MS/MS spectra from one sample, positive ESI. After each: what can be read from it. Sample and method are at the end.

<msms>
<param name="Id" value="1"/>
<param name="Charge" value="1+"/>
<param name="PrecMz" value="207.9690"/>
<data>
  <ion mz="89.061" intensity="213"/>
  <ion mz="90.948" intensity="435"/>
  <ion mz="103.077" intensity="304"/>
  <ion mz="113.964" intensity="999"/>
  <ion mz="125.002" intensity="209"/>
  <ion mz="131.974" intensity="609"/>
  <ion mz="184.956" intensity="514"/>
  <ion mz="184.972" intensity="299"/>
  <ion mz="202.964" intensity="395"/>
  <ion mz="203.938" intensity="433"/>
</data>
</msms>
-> Reads as inorganic or metal-containing ion. RT 0.6 min.

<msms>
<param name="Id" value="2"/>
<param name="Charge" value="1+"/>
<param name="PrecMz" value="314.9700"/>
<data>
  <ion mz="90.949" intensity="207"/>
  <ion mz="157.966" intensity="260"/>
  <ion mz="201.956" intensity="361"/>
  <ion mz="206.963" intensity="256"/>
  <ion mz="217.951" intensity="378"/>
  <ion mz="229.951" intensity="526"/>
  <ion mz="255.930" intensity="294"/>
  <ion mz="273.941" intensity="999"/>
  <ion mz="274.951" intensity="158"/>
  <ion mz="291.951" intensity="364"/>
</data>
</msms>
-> Reads as inorganic or metal-containing ion. RT 0.6 min.

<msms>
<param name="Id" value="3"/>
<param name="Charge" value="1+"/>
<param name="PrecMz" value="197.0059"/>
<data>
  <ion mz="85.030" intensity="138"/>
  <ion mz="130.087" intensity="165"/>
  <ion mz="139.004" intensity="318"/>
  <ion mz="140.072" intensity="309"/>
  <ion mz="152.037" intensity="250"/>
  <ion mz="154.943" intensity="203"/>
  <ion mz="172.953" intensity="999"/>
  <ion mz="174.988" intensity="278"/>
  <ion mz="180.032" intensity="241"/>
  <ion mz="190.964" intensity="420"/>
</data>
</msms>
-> No formula scored well. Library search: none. RT 0.7 min.

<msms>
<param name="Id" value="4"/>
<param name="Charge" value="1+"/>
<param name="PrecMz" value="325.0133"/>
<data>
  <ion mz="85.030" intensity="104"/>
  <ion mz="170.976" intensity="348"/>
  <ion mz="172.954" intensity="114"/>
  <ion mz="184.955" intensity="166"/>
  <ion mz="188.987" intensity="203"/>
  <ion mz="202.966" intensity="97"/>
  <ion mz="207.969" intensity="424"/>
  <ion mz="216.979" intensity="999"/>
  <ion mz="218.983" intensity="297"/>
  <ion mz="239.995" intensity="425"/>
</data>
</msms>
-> Reads as inorganic or metal-containing ion. RT 0.8 min.

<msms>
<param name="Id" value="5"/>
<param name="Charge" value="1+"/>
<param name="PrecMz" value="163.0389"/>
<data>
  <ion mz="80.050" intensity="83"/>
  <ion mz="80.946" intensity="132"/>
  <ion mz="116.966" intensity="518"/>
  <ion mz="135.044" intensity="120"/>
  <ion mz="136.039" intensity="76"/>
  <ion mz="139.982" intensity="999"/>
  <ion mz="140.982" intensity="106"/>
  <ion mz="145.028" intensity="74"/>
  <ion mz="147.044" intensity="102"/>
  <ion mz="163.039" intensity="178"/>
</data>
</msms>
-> Mass differences fit CO to 135.044. Ion formula probably C9H7O3+. Some main peaks are unassigned, so the spectrum may be mixed. RT 1.1 min.

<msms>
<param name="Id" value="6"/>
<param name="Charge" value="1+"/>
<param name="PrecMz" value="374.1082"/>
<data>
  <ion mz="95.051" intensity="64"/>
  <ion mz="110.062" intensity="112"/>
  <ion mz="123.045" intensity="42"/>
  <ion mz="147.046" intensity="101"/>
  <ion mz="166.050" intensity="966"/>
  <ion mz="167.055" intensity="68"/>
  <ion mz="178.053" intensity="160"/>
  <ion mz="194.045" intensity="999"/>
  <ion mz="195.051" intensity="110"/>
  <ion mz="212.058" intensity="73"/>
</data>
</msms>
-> Mass differences fit C6H12O6 to 194.045. Likely DIMBOA + O-Hex, COc1ccc2c(c1)OC(OC1OC(CO)C(O)C(O)C1O)C(=O)N2O or a close isomer (C15H19NO10, [M+H]+). This scan alone may not settle the call. RT 1.7 min.
Possible structures for C15H19NO10 [M+H]+ (probability): DIMBOA + O-Hex, COc1ccc2c(c1)OC(OC1OC(CO)C(O)C(O)C1O)C(=O)N2O 0.88; none of these 0.12

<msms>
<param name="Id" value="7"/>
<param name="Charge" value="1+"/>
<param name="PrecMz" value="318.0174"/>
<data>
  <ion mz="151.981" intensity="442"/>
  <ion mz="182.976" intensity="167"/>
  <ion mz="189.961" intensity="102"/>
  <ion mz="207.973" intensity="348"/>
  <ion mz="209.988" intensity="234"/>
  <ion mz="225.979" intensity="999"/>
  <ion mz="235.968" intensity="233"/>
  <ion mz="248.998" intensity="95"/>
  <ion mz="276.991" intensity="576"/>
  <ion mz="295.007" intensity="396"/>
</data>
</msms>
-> Reads as iron adduct ion (FeC12H12N3O4+). RT 1.9 min.

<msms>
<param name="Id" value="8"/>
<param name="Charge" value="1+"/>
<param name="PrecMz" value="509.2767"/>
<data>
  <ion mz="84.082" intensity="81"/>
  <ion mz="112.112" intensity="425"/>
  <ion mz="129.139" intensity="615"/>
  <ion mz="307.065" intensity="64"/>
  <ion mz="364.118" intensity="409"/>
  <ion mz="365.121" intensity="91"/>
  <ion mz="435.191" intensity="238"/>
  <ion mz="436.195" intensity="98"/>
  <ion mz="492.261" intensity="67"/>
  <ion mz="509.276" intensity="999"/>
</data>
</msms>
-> Low-mass fragments fit 129.139 C7H17N2+, 112.112 C7H14N+. No formula scored well. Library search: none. RT 2.1 min.

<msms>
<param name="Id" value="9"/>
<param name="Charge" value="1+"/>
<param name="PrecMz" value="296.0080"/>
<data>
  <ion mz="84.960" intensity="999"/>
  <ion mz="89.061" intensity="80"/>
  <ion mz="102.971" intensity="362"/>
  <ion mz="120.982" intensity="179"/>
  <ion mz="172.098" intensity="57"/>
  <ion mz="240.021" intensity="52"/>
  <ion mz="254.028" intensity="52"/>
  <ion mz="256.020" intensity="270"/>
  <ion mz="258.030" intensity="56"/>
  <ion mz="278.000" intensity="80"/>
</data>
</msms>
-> Low-mass fragments fit 89.061 C4H9O2+. Tentative formulas, best first: C10H12KNO5P+ (60% of fragment height). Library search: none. RT 2.2 min.

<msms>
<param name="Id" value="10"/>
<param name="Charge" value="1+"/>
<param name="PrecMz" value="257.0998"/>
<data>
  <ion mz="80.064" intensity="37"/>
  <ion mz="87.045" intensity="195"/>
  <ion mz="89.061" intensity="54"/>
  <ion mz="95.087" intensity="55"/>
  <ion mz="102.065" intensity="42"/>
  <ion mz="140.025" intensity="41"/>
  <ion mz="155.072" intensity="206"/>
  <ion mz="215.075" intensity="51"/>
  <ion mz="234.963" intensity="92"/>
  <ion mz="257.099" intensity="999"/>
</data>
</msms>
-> Low-mass fragments fit 95.087 C7H11+, 89.061 C4H9O2+. Possible markers: 89.061 (polyethylene glycol unit). No formula scored well. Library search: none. RT 3.2 min.

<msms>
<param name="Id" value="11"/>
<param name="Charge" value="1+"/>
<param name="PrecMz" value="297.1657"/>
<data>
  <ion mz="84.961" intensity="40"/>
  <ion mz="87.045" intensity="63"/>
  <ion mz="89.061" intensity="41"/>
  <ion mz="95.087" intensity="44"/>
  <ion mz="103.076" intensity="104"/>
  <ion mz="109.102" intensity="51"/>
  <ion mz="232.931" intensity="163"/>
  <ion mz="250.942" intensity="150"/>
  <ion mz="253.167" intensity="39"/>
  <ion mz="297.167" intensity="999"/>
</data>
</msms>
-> Low-mass fragments fit 109.102 C8H13+, 103.076 C5H11O2+, 95.087 C7H11+, 89.061 C4H9O2+. Possible markers: 89.061 (polyethylene glycol unit). No formula scored well. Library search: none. RT 3.7 min.

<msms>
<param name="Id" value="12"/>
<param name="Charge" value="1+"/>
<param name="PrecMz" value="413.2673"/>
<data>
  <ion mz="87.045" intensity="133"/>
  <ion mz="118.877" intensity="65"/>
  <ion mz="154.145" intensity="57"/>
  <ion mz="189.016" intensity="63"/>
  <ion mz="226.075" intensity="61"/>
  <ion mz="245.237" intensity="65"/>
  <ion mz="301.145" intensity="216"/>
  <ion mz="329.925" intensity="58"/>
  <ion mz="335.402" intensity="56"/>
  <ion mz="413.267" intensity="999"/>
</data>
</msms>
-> Composition C24H38NaO4+; not identified further. This scan alone may not settle the call. RT 3.7 min.

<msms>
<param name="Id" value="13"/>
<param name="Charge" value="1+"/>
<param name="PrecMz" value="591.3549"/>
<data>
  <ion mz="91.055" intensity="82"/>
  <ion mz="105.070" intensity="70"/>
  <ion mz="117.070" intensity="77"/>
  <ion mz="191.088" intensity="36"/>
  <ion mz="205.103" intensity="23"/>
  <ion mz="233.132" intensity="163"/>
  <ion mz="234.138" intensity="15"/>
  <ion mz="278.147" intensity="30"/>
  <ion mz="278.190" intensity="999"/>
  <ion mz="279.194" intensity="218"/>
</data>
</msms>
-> Low-mass fragments fit 117.070 C9H9+, 105.070 C8H9+, 91.055 C7H7+. No formula scored well. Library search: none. RT 3.8 min.

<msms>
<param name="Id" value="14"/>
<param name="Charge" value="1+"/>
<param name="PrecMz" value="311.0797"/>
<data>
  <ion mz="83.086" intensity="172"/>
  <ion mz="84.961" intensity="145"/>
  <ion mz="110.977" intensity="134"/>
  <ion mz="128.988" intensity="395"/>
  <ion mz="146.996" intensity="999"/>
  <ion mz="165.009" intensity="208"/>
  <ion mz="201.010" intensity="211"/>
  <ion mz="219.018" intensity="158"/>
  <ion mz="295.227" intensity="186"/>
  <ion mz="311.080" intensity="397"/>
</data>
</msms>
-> Low-mass fragments fit 83.086 C6H11+. No formula scored well. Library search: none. RT 4.9 min.

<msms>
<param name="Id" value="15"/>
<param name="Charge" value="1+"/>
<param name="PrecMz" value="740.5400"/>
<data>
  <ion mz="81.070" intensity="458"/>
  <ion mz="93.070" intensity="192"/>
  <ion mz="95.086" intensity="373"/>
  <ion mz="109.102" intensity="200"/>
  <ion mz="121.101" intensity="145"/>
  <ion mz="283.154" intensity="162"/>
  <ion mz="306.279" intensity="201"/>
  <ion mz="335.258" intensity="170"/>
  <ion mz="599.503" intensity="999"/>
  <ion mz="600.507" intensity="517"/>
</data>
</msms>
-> Low-mass fragments fit 121.101 C9H13+, 109.102 C8H13+, 95.086 C7H11+, 93.070 C7H9+, 81.070 C6H9+. No formula scored well. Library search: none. RT 5.5 min.

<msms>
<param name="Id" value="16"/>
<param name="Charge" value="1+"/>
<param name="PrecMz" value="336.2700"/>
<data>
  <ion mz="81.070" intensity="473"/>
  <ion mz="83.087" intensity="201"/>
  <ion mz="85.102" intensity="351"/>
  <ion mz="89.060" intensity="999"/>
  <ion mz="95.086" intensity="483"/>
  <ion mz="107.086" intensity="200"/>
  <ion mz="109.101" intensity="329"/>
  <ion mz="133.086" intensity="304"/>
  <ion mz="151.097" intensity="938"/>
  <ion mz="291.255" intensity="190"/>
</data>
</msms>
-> Low-mass fragments fit 109.101 C8H13+, 107.086 C8H11+, 95.086 C7H11+, 89.060 C4H9O2+, 85.102 C6H13+, 81.070 C6H9+. Possible markers: 89.060 (polyethylene glycol unit). No formula scored well. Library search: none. RT 5.5 min.

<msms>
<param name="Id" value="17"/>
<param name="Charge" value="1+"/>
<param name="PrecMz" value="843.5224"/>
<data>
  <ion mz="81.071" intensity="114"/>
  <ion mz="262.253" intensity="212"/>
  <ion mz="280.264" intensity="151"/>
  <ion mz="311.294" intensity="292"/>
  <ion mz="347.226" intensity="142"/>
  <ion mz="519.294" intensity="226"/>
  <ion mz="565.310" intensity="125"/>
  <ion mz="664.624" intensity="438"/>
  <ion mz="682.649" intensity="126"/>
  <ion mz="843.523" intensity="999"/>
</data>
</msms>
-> No formula scored well. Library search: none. RT 5.9 min.

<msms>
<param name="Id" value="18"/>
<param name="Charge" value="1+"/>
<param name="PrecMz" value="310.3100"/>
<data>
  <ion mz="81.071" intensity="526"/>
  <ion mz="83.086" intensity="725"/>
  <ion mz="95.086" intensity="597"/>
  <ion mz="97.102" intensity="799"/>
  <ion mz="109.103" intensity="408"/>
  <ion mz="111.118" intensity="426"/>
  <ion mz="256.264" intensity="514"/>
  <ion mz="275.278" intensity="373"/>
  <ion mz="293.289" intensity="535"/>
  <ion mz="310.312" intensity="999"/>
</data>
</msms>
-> Composition C20H40NO+; not identified further. This scan alone may not settle the call. RT 5.9 min.

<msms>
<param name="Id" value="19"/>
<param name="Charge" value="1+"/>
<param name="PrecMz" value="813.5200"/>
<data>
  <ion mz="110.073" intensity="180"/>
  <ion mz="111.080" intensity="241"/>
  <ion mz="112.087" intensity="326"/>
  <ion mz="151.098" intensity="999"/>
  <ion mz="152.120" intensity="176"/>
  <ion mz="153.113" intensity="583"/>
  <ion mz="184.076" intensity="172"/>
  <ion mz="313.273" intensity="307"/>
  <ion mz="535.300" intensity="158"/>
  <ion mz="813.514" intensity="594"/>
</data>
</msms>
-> Low-mass fragments fit 153.113 C7H13N4+, 112.087 C5H10N3+. No formula scored well. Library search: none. RT 6.0 min.

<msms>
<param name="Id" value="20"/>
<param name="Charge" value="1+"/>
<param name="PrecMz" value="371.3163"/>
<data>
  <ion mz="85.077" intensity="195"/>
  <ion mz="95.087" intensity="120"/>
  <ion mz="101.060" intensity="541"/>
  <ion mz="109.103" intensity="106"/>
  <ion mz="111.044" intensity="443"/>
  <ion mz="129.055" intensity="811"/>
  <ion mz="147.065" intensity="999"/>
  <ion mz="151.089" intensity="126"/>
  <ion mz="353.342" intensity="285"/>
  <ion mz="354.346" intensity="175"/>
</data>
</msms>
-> [M+H]+ of C22H42O4, probably Di(2-ethylhexyl) adipate, CCCCC(CC)COC(=O)CCCCC(=O)OCC(CC)CCCC. This scan alone may not settle the call. RT 6.1 min.
Possible structures for C22H42O4 [M+H]+ (probability): Di(2-ethylhexyl) adipate, CCCCC(CC)COC(=O)CCCCC(=O)OCC(CC)CCCC 0.79; none of these 0.21

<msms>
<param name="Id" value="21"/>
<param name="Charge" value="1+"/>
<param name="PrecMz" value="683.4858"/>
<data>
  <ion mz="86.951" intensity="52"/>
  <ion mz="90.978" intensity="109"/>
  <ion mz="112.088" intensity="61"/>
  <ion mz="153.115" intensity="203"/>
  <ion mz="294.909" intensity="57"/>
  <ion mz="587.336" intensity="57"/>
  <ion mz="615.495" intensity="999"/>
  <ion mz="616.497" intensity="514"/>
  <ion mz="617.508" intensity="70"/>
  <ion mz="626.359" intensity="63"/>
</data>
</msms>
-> Ion formula probably C40H68NaO7+. This ion alone may not settle the call. RT 6.6 min.

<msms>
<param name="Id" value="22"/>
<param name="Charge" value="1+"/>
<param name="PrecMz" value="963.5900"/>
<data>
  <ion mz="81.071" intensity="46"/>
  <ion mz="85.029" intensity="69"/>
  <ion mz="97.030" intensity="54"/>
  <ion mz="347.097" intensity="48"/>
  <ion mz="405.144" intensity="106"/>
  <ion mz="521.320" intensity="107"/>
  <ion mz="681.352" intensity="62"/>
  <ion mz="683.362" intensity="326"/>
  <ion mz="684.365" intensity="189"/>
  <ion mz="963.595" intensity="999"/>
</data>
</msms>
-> Low-mass fragments fit 85.029 C4H5O2+. No formula scored well. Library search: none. RT 6.7 min.

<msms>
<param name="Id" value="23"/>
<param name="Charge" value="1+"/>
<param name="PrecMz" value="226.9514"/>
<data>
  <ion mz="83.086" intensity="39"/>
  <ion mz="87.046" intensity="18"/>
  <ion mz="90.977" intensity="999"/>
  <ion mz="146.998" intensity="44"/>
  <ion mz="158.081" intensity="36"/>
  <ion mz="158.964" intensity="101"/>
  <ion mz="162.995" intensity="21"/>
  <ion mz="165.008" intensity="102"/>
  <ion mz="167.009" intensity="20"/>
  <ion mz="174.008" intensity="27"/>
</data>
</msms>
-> Reads as salt cluster ion (C3HO4F3Na3+). RT 6.7 min.

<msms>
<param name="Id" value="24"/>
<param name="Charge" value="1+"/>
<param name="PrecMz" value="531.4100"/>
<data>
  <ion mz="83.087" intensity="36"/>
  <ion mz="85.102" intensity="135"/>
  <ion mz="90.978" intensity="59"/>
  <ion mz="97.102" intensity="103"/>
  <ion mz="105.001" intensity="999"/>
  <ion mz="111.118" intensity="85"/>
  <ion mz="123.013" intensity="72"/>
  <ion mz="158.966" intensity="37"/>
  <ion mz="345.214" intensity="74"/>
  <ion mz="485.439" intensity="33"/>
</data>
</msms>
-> Ion C30H59O5S+, likely [M+H]+ of C30H58O5S; structure open. This scan alone may not settle the call. RT 6.7 min.
Possible structures for C30H58O5S [M+H]+ (probability): Didodecyl 3,3'-sulphinylbispropionate, CCCCCCCCCCCCOC(=O)CC[S+]([O-])CCC(=O)OCCCCCCCCCCCC 0.30; CCCCCCCCCCCCOC(=O)CCSCCC(=O)OCCCCCCC(O)CCCCC 0.03; CCCCCCCCCCCCOC(=O)CCSCC(O)C(=O)OCCCCCCCCCCCC 0.03; none of these 0.64

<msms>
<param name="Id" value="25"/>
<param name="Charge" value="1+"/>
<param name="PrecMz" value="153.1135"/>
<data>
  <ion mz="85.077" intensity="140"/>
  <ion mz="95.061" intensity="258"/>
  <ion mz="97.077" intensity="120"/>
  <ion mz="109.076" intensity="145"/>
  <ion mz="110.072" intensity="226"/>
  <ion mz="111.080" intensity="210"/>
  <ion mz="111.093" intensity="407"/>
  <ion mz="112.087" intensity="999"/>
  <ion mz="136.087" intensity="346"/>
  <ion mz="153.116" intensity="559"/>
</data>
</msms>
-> Mass differences fit NH3 to 136.087. Low-mass fragments fit 136.087 C7H10N3+, 112.087 C5H10N3+, 110.072 C5H8N3+, 109.076 C6H9N2+, 97.077 C5H9N2+, 95.061 C5H7N2+, 85.077 C4H9N2+. Possible markers: 110.072 (histidine immonium). No formula scored well. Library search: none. RT 7.1 min.

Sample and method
Species: Zea mays
Mass spectrometer: Q-Exactive
Study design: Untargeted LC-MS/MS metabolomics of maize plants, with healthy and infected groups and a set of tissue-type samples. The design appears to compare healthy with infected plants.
Run details: method: Q-Exactive LC-MS/MS
Data set: 3D-Maize I
Tags: Maize, Metabolomics, LC-MS/MS
Repository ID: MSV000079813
